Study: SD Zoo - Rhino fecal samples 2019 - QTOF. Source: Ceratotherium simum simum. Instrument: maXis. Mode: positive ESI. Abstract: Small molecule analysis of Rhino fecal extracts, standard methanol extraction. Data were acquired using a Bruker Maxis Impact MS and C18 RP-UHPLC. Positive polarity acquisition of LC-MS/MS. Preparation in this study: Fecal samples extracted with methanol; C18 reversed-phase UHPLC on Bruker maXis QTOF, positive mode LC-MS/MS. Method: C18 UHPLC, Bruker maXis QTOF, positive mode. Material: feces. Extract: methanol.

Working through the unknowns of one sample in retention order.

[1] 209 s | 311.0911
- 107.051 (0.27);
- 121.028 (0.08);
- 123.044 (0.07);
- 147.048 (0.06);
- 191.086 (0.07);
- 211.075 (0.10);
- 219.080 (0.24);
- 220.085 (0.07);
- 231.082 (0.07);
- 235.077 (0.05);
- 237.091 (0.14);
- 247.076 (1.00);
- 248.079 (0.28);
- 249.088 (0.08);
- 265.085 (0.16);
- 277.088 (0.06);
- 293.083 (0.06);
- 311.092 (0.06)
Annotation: C18H15O5+; most likely C18H14O5 as [M+H]+. No structure assigned. Estimated probability 0.87.
Assigned peaks: 121.028 C7H5O2+; 191.086 C15H11+; 211.075 C14H11O2+; 219.080 C16H11O+ loss of C2H4O4; 231.082 C17H11O+ loss of CH4O4; 235.077 C16H11O2+ loss of C2H4O3; 237.091 C16H13O2+ loss of C2H2O3; 247.076 C17H11O2+ loss of CH2O2 + H2O; 265.085 C17H13O3+ loss of CH2O2; 293.083 C18H13O4+ loss of H2O; 311.092 C18H15O5+ (precursor)

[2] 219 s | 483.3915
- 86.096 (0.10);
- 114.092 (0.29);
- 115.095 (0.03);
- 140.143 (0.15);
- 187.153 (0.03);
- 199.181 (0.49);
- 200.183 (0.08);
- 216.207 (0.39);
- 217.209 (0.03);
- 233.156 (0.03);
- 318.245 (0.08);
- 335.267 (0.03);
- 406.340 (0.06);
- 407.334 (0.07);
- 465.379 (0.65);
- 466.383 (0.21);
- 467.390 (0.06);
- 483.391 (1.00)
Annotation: Mass differences fit H2O to 465.379. Low-mass fragments fit 140.143 C9H18N+, 86.096 C5H12N+. Commonly read as 86.096 (leucine or isoleucine immonium), though other structures fit.

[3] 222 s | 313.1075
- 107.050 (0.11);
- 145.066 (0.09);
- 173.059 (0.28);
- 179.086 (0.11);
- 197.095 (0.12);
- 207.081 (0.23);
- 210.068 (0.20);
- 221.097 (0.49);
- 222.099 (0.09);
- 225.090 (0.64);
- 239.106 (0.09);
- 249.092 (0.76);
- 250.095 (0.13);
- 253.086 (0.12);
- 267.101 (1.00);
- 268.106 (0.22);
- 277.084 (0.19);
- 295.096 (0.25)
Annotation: C18H17O5+; most likely C18H16O5 as [M+H]+. No structure assigned. Estimated probability 0.90.
Assigned peaks: 107.050 C7H7O+; 145.066 C10H9O+; 173.059 C11H9O2+; 179.086 C14H11+; 197.095 C14H13O+; 207.081 C15H11O+; 221.097 C16H13O+ loss of C2H4O4; 225.090 C15H13O2+ loss of C3H4O3; 239.106 C16H15O2+ loss of C2H2O3; 249.092 C17H13O2+ loss of CH2O2 + H2O; 253.086 C16H13O3+ loss of C2H4O2; 267.101 C17H15O3+ loss of CH2O2; 277.084 C18H13O3+ loss of 2 H2O; 295.096 C18H15O4+ loss of H2O

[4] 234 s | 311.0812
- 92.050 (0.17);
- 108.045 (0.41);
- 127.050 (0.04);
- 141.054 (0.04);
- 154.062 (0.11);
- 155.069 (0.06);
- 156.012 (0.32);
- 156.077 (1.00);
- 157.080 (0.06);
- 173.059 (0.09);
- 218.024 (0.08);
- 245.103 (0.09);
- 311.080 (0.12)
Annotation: Likely Sulfadimethoxine, COc1cc(NS(=O)(=O)c2ccc(N)cc2)nc(OC)n1 (C12H14N4O4S, [M+H]+). Estimated probability 0.79.
Assigned peaks: 92.050 C6H6N+ (piece *c1ccc(N)cc1); 108.045 C6H6NO+; 127.050 C5H7N2O2+; 154.062 C6H8N3O2+ (piece *Nc1cc(OC)nc(OC)n1); 156.012 C6H6NO2S+ (piece *S(=O)(=O)c1ccc(N)cc1); 156.077 C6H10N3O2+ (piece *Nc1cc(OC)nc(OC)n1); 218.024 C6H8N3O4S+ (piece *S(=O)(=O)Nc1cc(OC)nc(OC)n1); 245.103 C12H13N4O2+ loss of H2O2S; 311.080 C12H15N4O4S+ (precursor)
Candidates for C12H14N4O4S [M+H]+, with the chance of each: Sulfadimethoxine, COc1cc(NS(=O)(=O)c2ccc(N)cc2)nc(OC)n1 (79%); sulphamoprine, COc1cc(OC)nc(NS(=O)(=O)c2ccc(N)cc2)n1 (9%); Sulfadoxine, COc1ncnc(NS(=O)(=O)c2ccc(N)cc2)c1OC (5%); none of these (7%)

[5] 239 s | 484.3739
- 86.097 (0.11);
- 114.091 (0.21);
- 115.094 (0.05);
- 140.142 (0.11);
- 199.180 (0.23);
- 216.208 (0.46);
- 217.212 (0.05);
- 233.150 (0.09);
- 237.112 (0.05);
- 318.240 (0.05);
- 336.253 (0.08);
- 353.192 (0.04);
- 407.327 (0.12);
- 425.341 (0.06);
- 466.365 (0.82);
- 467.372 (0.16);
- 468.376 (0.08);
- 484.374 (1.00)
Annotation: Ion formula probably C26H50N3O5+. Estimated probability 0.73.
Assigned peaks: 86.097 C5H12N+; 114.091 C6H12NO+; 199.180 C11H23N2O+; 233.150 C10H21N2O4+; 336.253 C20H34NO3+; 407.327 C24H43N2O3+ loss of C2H7NO2; 466.365 C26H48N3O4+ loss of H2O; 484.374 C26H50N3O5+ (precursor)

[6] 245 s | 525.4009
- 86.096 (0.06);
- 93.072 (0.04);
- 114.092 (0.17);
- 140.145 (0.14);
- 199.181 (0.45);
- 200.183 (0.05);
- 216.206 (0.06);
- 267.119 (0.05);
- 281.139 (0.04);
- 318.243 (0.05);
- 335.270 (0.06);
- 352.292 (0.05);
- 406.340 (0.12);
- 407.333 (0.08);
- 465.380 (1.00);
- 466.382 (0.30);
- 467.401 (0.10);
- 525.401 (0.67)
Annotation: Mass differences fit C2H4O2 to 465.380. Low-mass fragments fit 114.092 C6H12NO+, 86.096 C5H12N+.

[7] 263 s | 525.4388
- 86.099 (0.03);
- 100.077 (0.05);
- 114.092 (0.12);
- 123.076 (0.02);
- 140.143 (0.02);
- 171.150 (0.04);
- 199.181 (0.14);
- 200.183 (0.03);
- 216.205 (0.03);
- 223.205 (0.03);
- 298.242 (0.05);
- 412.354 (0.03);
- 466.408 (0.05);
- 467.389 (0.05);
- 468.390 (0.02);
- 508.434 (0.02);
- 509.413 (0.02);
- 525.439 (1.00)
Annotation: Low-mass fragments fit 171.150 C9H19N2O+, 140.143 C9H18N+, 100.077 C5H10NO+.

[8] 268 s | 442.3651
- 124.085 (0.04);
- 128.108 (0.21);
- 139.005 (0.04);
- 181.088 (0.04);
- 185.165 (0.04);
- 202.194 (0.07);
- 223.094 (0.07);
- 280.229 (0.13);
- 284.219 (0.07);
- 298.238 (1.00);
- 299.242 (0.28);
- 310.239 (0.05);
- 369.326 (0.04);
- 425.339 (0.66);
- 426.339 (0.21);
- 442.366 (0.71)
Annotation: C24H48N3O4+; most likely C24H47N3O4 as [M+H]+. No structure assigned. Class: Fatty Acyls. Estimated probability 0.85.
Assigned peaks: 128.108 C7H14NO+; 185.165 C10H21N2O+; 280.229 C17H30NO2+; 298.238 C17H32NO3+; 310.239 C18H32NO3+; 425.339 C24H45N2O4+ loss of NH3; 442.366 C24H48N3O4+ (precursor)

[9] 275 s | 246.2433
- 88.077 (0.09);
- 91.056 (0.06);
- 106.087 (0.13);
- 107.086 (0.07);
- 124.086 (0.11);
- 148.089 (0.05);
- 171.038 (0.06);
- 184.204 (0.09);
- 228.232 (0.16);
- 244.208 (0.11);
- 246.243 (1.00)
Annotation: Composition C14H32NO2+; not identified further. This scan alone may not settle the call.

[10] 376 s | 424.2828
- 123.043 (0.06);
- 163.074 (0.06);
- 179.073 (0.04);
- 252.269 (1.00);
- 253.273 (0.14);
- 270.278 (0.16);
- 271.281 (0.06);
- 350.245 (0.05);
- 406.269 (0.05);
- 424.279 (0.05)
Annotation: Tentatively the lipid LPE O-15:1 (C20H42NO6P, [M+H]+). Estimated probability 0.83.
Assigned peaks: 252.269 C17H34N+; 270.278 C17H36NO+; 350.245 C17H37NO4P+ loss of C3H6O2; 406.269 C20H41NO5P+ loss of H2O; 424.279 C20H43NO6P+ (precursor)

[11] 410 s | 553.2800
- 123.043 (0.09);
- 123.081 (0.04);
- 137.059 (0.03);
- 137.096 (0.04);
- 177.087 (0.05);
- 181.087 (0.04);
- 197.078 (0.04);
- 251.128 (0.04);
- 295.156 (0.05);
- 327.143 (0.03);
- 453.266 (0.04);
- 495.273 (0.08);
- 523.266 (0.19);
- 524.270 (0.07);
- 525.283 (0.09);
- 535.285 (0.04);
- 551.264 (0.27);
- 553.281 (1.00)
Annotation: Mass differences fit CO to 525.283.

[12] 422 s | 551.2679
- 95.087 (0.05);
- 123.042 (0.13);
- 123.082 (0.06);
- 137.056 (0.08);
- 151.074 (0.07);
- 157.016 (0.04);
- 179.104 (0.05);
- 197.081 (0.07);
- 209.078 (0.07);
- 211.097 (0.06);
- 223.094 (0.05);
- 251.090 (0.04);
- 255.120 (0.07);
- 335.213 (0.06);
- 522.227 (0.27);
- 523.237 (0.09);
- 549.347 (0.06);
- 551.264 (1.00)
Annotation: Ion formula probably C33H35N4O4+. This scan alone may not settle the call. Estimated probability 0.71.
Assigned peaks: 123.082 C8H11O+; 179.104 C6H15N2O4+; 335.213 C22H27N2O+; 523.237 C31H31N4O4+ loss of C2H4; 551.264 C33H35N4O4+ (precursor)
Candidates for C33H34N4O4 [M+H]+, with the chance of each: CCCC1=C(C)c2cc3nc(cc4[nH]c(cc5[nH]c6c(c1n2)C(=O)OC(=O)c6c5C)C(CC)C4C)C(C(C)=O)=C3C (12%); CCC1=C(C)C2=NC1=CC1=NC3=C(C(=O)OC(=O)C3=C1C)C1=NC(=CC3=NC(=C2)C(CC)=C3C)C(C)C1CCCO (in silico) (3%); none of these (85%)

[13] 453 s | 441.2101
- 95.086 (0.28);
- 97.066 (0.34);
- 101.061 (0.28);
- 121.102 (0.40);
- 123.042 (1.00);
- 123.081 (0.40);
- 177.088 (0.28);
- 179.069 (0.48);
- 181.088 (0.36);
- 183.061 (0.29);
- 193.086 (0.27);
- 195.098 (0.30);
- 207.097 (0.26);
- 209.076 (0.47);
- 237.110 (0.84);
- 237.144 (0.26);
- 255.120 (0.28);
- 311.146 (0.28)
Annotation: Low-mass fragments fit 121.102 C9H13+, 97.066 C6H9O+, 95.086 C7H11+.

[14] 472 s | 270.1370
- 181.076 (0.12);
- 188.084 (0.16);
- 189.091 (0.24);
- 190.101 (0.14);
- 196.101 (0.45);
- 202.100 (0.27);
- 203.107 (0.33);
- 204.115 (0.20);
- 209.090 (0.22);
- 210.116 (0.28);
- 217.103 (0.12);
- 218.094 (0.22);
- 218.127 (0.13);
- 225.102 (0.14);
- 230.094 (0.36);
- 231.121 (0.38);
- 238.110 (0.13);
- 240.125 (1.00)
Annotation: Mass differences fit CH4O to 238.110, C2H4O2 to 210.116.

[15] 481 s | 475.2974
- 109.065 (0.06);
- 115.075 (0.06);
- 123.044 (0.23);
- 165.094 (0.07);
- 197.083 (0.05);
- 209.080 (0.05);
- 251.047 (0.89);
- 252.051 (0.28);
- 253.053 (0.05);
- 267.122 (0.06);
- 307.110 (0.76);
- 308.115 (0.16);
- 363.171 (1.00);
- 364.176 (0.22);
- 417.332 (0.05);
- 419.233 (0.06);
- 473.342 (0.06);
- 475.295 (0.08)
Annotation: C28H44O4P+; most likely C28H43O4P as [M+H]+. No structure assigned. Class: Organic phosphoric acids and derivatives. Estimated probability 0.87.
Assigned peaks: 109.065 C7H9O+; 251.047 C12H12O4P+; 307.110 C16H20O4P+; 363.171 C20H28O4P+; 419.233 C24H36O4P+ loss of C4H8; 475.295 C28H44O4P+ (precursor)
Candidates for C28H43O4P [M+H]+, with the chance of each: bis(2,4-ditert-butylphenyl) hydrogen phosphate, CC(C)(C)c1ccc(OP(=O)(O)Oc2ccc(C(C)(C)C)cc2C(C)(C)C)c(C(C)(C)C)c1 (30%); bis(2,6-ditert-butylphenyl) hydrogen phosphate, CC(C)(C)c1cccc(C(C)(C)C)c1OP(=O)(O)Oc1c(C(C)(C)C)cccc1C(C)(C)C (7%); CC(C)(C)CC(C)(C)c1ccc(OP(=O)(O)Oc2ccc(C(C)(C)CC(C)(C)C)cc2)cc1 (4%); bis(3,5-ditert-butylphenyl) hydrogen phosphate, CC(C)(C)c1cc(OP(=O)(O)Oc2cc(C(C)(C)C)cc(C(C)(C)C)c2)cc(C(C)(C)C)c1 (3%); none of these (56%)

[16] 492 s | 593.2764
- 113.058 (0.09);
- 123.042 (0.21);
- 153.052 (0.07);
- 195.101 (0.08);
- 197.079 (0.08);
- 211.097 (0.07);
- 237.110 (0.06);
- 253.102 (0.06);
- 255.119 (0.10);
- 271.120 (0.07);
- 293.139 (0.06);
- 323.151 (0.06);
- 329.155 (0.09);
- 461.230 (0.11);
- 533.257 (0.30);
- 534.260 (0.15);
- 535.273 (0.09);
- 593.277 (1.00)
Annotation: Mass differences fit C2H4O2 to 533.257.

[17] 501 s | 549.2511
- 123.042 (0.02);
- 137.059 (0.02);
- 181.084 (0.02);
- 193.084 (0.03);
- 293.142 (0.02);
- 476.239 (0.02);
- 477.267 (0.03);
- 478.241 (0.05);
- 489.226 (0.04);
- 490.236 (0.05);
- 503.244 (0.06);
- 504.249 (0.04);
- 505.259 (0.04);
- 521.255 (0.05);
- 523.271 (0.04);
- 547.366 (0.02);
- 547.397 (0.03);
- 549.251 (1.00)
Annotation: Mass differences fit CO to 521.255, CO2 to 505.259, CH2O2 to 503.244. Ranked ion formulas (unconfirmed): C33H33N4O4+ 0.10.

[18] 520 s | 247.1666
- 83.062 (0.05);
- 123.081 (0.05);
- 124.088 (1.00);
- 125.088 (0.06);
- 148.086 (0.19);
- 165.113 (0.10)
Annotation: Ion formula probably C12H19N6+. Estimated probability 0.74.
Assigned peaks: 124.088 C6H10N3+; 148.086 C8H10N3+ loss of C4H9N3; 165.113 C8H13N4+ loss of C4H6N2

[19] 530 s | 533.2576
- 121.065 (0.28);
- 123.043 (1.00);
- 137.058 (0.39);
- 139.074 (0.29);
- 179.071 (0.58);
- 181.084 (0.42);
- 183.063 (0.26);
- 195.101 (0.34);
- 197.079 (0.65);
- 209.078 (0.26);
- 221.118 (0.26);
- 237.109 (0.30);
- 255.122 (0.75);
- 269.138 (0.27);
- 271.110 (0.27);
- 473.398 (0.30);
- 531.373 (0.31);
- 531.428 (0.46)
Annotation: Ranked ion formulas (unconfirmed): C23H42NaO12+ 0.13.

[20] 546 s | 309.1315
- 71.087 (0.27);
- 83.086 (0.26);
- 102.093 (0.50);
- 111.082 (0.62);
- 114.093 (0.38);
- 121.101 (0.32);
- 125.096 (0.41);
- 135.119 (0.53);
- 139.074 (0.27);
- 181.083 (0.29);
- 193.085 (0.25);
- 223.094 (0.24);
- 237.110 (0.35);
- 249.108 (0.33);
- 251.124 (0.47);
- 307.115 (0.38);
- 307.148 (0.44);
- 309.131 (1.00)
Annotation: Ion formula probably C16H21O6+. This spectrum alone may not be enough to confirm it. Much of the strong signal is not assigned to this ion.

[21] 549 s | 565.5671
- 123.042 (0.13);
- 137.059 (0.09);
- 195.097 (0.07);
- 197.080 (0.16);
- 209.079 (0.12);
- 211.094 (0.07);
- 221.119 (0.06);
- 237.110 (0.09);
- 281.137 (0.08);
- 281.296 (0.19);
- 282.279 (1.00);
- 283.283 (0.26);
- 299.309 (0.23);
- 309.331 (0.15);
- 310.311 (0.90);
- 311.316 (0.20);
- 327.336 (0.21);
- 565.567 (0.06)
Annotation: C36H73N2O2+; most likely C36H72N2O2 as [M+H]+. No structure assigned. Estimated probability 0.74.
Assigned peaks: 281.296 C18H37N2+; 282.279 C18H36NO+; 310.311 C20H40NO+; 327.336 C20H43N2O+; 565.567 C36H73N2O2+ (precursor)
Candidates for C36H72N2O2 [M+H]+, with the chance of each: N-[2-(hexadecanoylamino)ethyl]octadecanamide, CCCCCCCCCCCCCCCCCC(=O)NCCNC(=O)CCCCCCCCCCCCCCC (20%); N-[4-(hexadecanoylamino)butyl]hexadecanamide, CCCCCCCCCCCCCCCC(=O)NCCCCNC(=O)CCCCCCCCCCCCCCC (11%); none of these (69%)

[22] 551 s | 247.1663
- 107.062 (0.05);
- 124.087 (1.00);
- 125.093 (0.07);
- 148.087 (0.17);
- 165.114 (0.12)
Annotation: Ion formula probably C12H19N6+. Estimated probability 0.74.
Assigned peaks: 124.087 C6H10N3+; 148.087 C8H10N3+ loss of C4H9N3; 165.114 C8H13N4+ loss of C4H6N2

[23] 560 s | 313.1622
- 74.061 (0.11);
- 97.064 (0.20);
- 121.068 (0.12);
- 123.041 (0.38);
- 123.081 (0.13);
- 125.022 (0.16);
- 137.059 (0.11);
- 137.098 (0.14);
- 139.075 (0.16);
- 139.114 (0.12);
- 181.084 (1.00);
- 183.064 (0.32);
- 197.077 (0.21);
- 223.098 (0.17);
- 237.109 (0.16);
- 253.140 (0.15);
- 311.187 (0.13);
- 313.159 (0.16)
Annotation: Mass differences fit C2H4O2 to 253.140. Low-mass fragments fit 74.061 C3H8NO+.

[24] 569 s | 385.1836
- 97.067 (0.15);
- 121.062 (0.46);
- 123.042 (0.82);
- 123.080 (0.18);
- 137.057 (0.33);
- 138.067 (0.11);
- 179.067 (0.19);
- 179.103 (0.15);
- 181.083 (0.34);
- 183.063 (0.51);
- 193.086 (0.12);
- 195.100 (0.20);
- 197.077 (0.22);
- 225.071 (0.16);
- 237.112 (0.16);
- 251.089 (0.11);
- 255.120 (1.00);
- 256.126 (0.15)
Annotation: Ion formula probably C17H30NaO8+. Estimated probability 0.60.
Assigned peaks: 123.080 C8H11O+; 179.103 C9H16NaO2+; 251.089 C11H16NaO5+

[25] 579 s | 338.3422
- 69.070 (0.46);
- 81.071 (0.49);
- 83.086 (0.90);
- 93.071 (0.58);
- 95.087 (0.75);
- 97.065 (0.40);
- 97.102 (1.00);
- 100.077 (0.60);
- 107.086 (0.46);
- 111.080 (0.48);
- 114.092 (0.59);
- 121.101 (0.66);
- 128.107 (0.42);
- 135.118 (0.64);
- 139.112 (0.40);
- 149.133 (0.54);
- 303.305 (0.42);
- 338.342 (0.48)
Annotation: C22H44NO+; most likely C22H43NO as [M+H]+. No structure assigned. Class: Fatty Acyls. Estimated probability 0.96.
Assigned peaks: 69.070 C5H9+; 81.071 C6H9+; 83.086 C6H11+; 93.071 C7H9+; 95.087 C7H11+; 97.065 C6H9O+; 97.102 C7H13+; 100.077 C5H10NO+; 107.086 C8H11+; 111.080 C7H11O+; 114.092 C6H12NO+; 121.101 C9H13+; 128.107 C7H14NO+; 135.118 C10H15+; 139.112 C9H15O+; 149.133 C11H17+; 303.305 C22H39+ loss of H2O + NH3; 338.342 C22H44NO+ (precursor)
